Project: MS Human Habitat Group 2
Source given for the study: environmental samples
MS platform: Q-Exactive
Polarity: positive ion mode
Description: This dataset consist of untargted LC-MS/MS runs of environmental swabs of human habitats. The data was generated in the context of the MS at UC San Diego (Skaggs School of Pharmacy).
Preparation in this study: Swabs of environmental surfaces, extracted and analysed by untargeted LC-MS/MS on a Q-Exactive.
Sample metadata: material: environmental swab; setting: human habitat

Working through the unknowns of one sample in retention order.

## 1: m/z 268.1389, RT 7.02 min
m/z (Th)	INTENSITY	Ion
81.0712	771
85.0664	645
89.0602	6191	C4H9O2+ loss of C6H13NO5
95.0867	738	C7H11+ loss of C3H11NO7
97.1026	894
98.9857	5361
107.0714	845	C4H11O3+ loss of C6H11NO4
113.9649	840
123.1181	690	C9H15+ loss of CH7NO7
131.9754	648
133.0861	4270	C6H13O3+ loss of C4H9NO4
153.0923	697	C9H13O2+ loss of CH9NO5
157.0076	1898
185.0038	5078
195.1226	10000	C8H19O5+ loss of C2H3NO2
199.1142	826
213.1280	802
223.1216	2673
225.1287	671
228.2338	665
251.1140	709	C10H19O7+ loss of NH3
251.2057	675
Annotation: Best ion formula, uncertain: C10H22NO7+. The call may need more than this one scan. (p = 0.74)

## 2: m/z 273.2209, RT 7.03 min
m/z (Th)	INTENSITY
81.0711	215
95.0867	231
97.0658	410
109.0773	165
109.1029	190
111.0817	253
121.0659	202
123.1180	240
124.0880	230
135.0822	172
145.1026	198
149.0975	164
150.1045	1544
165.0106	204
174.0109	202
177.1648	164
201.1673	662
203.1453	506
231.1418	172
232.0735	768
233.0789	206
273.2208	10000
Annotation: C19H29O+; most likely C19H28O as [M+H]+. No structure assigned.

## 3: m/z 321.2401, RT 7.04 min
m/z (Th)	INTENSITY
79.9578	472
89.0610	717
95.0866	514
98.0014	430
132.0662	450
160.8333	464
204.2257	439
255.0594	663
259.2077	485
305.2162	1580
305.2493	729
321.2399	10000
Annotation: Best ion formula, uncertain: C18H34NaO3+. The call may need more than this one scan.

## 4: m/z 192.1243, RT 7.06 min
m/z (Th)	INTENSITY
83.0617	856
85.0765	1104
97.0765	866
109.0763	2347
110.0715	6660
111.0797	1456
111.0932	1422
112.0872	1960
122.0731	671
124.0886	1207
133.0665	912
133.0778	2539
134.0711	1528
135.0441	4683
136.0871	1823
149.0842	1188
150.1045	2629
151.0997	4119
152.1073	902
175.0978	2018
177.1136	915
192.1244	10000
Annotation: Composition C9H14N5+; not identified further.

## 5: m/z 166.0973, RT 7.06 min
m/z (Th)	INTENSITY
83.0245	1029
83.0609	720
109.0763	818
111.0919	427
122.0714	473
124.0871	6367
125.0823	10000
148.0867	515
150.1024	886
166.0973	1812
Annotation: Composition C8H12N3O+; not identified further. This scan alone may not settle the call.

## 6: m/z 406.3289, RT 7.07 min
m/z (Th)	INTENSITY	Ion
89.0608	1711
115.0767	491
151.0992	660	C9H13NO+•
360.3235	6606	C22H43NNaO+ loss of CH2O2
361.3292	1570
406.3287	10000	C23H45NNaO3+ (precursor)
Annotation: C23H45NNaO3+; most likely C23H45NO3 as [M+Na]+. No structure assigned. Another ion of the same compound would help confirm this. (p = 0.87)

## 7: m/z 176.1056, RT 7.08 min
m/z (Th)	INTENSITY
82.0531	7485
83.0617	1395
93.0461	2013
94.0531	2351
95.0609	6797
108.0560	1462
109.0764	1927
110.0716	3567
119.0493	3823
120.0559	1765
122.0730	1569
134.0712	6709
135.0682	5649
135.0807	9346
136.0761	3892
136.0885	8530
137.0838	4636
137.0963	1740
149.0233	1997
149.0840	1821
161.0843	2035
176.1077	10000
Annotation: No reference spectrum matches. Formula: undetermined. Small ions: 137.0963 C9H13O+, 136.0761 C8H10NO+, 135.0807 C9H11O+, 134.0712 C7H8N3+, 120.0559 C6H6N3+, 110.0716 C5H8N3+, 109.0764 C6H9N2+, 108.0560 C5H6N3+. Possible markers: 136.0761 (tyrosine immonium), 110.0716 (histidine immonium).

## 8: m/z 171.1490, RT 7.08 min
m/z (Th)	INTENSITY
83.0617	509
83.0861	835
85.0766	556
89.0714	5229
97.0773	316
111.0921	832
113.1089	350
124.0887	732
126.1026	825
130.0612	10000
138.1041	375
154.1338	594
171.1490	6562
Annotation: Best ion formula, uncertain: C9H19N2O+. The call may need more than this one scan.
